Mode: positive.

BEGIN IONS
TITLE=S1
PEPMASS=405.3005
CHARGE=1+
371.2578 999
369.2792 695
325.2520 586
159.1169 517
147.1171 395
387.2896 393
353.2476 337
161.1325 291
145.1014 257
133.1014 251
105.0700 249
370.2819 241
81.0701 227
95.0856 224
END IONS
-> Ion C25H41O4+, likely [M+H]+ of C25H40O4; structure open. Likely class: Steroids and steroid derivatives. Estimated probability 0.77. Eluted at 294 s.
Peak assignments: m/z 387.2896 C25H39O3+ (loss of H2O); m/z 371.2578 C24H35O3+ (loss of CH6O); m/z 369.2792 C25H37O2+ (loss of 2 H2O); m/z 353.2476 C24H33O2+ (loss of CH8O2); m/z 325.2520 C23H33O+ (loss of C2H8O3); m/z 161.1325 C12H17+; m/z 159.1169 C12H15+; m/z 147.1171 C11H15+; m/z 145.1014 C11H13+; m/z 133.1014 C10H13+; m/z 105.0700 C8H9+; m/z 95.0856 C7H11+; m/z 81.0701 C6H9+
Ranked candidates for C25H40O4 [M+H]+: COC(=O)CCC(C)C1CCC2C3C(O)CC4=CC(O)CCC4(C)C3CCC12C, p=0.07; COC(=O)CCC(C)C1CCC2C3CCC4CC(O)CCC4(C)C34OC4CC12C, p=0.05; none of these, p=0.88

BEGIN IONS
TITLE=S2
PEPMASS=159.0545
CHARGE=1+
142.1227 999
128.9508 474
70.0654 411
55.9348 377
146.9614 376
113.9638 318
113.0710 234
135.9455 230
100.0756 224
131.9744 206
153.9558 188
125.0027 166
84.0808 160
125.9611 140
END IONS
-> By mass alone: 84.0808 C5H10N+. No confident formula. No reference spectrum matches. Eluted at 37 s.

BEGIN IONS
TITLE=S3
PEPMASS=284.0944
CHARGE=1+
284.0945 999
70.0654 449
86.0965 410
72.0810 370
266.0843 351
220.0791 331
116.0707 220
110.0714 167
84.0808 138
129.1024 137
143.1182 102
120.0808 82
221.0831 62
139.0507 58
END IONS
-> Precursor loses H2O to 266.0843, CH2O2 + H2O to 220.0791. By mass alone: 120.0808 C8H10N+, 116.0707 C5H10NO2+, 86.0965 C5H12N+, 84.0808 C5H10N+, 72.0810 C4H10N+, 70.0654 C4H8N+. No confident formula. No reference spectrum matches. Eluted at 109 s.

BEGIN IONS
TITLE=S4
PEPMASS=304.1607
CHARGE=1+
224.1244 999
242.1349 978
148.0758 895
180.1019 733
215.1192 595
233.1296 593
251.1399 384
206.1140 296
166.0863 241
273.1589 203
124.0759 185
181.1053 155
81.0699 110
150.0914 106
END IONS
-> By mass alone: 81.0699 C6H9+. No confident formula. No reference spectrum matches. Eluted at 235 s.

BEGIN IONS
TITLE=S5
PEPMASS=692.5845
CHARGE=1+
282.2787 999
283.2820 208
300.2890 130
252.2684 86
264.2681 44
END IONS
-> Ranked ion formulas (unconfirmed): C42H78NO6+ (80% of fragment height). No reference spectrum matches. Eluted at 300 s.

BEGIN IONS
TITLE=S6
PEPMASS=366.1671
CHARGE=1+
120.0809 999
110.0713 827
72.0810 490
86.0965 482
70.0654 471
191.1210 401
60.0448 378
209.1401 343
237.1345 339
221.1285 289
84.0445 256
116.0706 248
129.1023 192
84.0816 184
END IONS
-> Tentatively Ala-Phe-Glu, CC(N)C(=O)NC(Cc1ccccc1)C(=O)NC(CCC(=O)O)C(=O)O or a related isomer (C17H23N3O6, [M+H]+). Estimated probability 0.52. Eluted at 61 s.
Peak assignments: m/z 221.1285 C12H17N2O2+; m/z 129.1023 C6H13N2O+; m/z 120.0809 C8H10N+; m/z 116.0706 C5H10NO2+; m/z 110.0713 C5H8N3+; m/z 86.0965 C5H12N+; m/z 84.0816 C5H10N+; m/z 84.0445 C4H6NO+; m/z 72.0810 C4H10N+; m/z 70.0654 C4H8N+; m/z 60.0448 C2H6NO+
Ranked candidates for C17H23N3O6 [M+H]+: Ala-Phe-Glu, CC(N)C(=O)NC(Cc1ccccc1)C(=O)NC(CCC(=O)O)C(=O)O, p=0.14; none of these, p=0.86

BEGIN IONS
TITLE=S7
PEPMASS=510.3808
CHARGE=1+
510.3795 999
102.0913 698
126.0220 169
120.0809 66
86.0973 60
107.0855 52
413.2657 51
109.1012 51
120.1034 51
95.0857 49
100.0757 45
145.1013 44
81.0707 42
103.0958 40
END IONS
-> By mass alone: 145.1013 C11H13+, 120.0809 C8H10N+, 109.1012 C8H13+, 107.0855 C8H11+, 95.0857 C7H11+, 86.0973 C5H12N+, 81.0707 C6H9+. No confident formula. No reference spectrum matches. Eluted at 224 s.

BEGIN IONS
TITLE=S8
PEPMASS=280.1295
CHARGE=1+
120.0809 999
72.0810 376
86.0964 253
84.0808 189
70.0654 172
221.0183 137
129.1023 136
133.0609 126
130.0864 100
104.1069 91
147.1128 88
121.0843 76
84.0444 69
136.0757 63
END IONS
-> Tentatively Phe-Asn, NC(=O)CC(NC(=O)C(N)Cc1ccccc1)C(=O)O or a related isomer (C13H17N3O4, [M+H]+). Likely class: Carboxylic acids and derivatives. Estimated probability 0.57. Eluted at 32 s.
Peak assignments: m/z 136.0757 C8H10NO+; m/z 133.0609 C4H9N2O3+; m/z 130.0864 C6H12NO2+; m/z 129.1023 C6H13N2O+; m/z 120.0809 C8H10N+; m/z 104.1069 C5H14NO+; m/z 86.0964 C5H12N+; m/z 84.0808 C5H10N+; m/z 84.0444 C4H6NO+; m/z 72.0810 C4H10N+; m/z 70.0654 C4H8N+
Ranked candidates for C13H17N3O4 [M+H]+: Phe-Asn, NC(=O)CC(NC(=O)C(N)Cc1ccccc1)C(=O)O, p=0.57; none of these, p=0.43

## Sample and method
Source: Mus musculus
Acquired on: Q-Exactive
Preparation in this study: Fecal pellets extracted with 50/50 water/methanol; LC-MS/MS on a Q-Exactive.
Time: collection 5
Material: feces
Medium: high-fat diet
Dose: 6 weeks
Setting: In chamber
Latitude and longitude as deposited: 32.84 N, 117.26 W
Cage: 6
Genotype: LDLR knockout
Extract: 50/50 water/methanol
Treatment: intermittent hypoxia (IHH)
Title: Mouse Fecal Metabolites
Repository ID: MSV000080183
